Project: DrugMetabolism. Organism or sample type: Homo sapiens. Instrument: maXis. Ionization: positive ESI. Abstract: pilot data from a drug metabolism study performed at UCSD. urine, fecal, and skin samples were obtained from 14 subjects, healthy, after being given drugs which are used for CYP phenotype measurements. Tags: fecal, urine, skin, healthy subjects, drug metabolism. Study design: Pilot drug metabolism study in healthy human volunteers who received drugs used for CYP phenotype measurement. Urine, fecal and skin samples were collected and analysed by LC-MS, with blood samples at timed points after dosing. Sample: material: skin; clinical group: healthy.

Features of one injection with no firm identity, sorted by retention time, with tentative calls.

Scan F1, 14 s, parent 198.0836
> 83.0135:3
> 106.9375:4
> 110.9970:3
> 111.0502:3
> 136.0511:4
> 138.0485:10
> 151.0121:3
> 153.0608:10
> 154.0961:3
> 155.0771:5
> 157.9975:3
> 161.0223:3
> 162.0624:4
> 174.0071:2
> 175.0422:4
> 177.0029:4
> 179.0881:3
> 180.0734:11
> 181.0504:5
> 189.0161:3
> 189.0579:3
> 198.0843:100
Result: Ion formula C6H13N3NaO3+; adduct and structure open. A better scan would help confirm this.

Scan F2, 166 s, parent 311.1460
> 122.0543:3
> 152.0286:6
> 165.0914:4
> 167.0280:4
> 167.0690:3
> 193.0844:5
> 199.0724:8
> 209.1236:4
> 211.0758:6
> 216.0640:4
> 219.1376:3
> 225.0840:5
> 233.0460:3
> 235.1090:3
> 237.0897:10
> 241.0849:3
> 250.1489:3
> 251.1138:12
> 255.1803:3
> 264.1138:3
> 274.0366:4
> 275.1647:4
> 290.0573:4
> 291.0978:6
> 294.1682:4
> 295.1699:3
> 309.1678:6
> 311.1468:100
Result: Ion formula probably C16H23O6+. A better scan would help confirm this.

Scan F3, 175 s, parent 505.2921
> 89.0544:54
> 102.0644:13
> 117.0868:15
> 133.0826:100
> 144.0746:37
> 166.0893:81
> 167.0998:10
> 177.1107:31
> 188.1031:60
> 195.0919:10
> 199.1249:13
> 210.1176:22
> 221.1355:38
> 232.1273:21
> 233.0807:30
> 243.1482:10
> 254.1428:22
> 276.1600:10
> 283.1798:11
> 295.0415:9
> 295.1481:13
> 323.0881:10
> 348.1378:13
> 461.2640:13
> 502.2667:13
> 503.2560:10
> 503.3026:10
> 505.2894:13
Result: By mass alone: 144.0746 C5H10N3O2+, 102.0644 C3H8N3O+. Formula: undetermined. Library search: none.

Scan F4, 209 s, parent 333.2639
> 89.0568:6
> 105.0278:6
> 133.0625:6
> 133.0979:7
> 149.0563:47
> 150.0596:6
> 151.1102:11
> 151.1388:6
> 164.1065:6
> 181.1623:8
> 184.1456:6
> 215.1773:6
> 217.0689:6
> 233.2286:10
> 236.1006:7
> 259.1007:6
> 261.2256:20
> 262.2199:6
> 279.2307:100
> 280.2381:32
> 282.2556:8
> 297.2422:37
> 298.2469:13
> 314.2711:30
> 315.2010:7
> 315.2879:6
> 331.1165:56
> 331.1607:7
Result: Ion formula probably C18H37O5+. (p = 0.87).
Annotated peaks: 297.2422: C18H33O3+ (loss of 2 H2O); 279.2307: C18H31O2+ (loss of 3 H2O); 215.1773: C16H23+; 151.1102: C10H15O+; 133.0625: C9H9O+
Structure candidates for C18H36O5 [M+H]+, most likely first: Isophloionolic acid, O=C(O)CCCCCCCC(O)C(O)CCCCCCCCO 0.14; 9,10,13-trihydroxystearic acid, CCCCCC(O)CCC(O)C(O)CCCCCCCC(=O)O 0.05; 9,10,12-trihydroxyoctadecanoic acid, CCCCCCC(O)CC(O)C(O)CCCCCCCC(=O)O 0.04; other 0.77

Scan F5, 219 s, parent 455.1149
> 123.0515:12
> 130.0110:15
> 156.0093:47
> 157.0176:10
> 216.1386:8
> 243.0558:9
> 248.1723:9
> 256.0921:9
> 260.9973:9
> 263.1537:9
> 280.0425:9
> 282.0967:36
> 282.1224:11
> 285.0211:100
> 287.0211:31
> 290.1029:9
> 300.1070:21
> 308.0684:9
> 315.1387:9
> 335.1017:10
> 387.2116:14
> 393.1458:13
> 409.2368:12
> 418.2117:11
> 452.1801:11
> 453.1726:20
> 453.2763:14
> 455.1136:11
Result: Likely formula C19H23ClN4O5S ([M+H]+, ion C19H24ClN4O5S+). A better scan would help confirm this. (p = 0.75).
Annotated peaks: 455.1136: C19H24ClN4O5S+ (precursor); 285.0211: C10H10ClN4O2S+; 280.0425: C16H10NO2S+
Structure candidates for C19H23ClN4O5S [M+H]+, most likely first: O=C(O)CCCCCCCC(=O)Nc1ccc(S(=O)(=O)Nc2ccc(Cl)nn2)cc1 (in silico) 0.13; other 0.87

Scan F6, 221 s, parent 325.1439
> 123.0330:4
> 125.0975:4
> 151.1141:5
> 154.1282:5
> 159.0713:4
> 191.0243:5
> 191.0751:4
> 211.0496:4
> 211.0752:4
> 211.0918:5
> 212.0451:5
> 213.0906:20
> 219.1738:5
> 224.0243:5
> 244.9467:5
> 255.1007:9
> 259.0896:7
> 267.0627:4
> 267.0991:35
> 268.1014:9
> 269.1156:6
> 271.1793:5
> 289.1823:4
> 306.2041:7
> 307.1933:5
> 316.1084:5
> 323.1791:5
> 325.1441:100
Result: Ion formula probably C20H21O4+.

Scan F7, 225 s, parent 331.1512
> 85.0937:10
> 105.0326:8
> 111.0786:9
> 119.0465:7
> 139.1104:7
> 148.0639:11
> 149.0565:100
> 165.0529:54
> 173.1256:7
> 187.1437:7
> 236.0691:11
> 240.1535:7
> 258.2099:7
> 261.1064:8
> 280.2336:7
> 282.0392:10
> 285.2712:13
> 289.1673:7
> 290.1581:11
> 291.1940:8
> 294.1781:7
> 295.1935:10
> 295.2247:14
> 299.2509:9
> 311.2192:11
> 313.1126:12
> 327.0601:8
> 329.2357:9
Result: Ion formula probably C19H23O5+. This spectrum alone may not be enough to confirm it. Some main peaks are unassigned, so the spectrum may be mixed.

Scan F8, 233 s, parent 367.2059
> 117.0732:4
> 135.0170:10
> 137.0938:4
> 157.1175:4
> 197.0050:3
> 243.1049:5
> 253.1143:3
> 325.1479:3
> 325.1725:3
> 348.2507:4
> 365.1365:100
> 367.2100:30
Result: Ion formula probably C18H32NaO6+. Another ion of the same compound would help confirm this. Some main peaks are unassigned, so the spectrum may be mixed.

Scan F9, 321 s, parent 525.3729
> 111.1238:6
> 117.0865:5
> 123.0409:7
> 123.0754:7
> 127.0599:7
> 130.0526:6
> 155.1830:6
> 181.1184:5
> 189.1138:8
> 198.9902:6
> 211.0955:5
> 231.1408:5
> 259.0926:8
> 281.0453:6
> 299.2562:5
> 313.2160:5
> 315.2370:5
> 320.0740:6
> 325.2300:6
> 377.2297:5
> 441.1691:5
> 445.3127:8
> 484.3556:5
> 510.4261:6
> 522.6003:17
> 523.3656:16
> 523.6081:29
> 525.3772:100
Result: Ion formula probably C28H54NaO7+. A better scan would help confirm this.

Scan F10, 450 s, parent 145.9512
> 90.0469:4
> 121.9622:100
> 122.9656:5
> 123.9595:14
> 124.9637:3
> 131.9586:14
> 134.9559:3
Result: Likely inorganic or metal-containing ion. (p = 0.80)
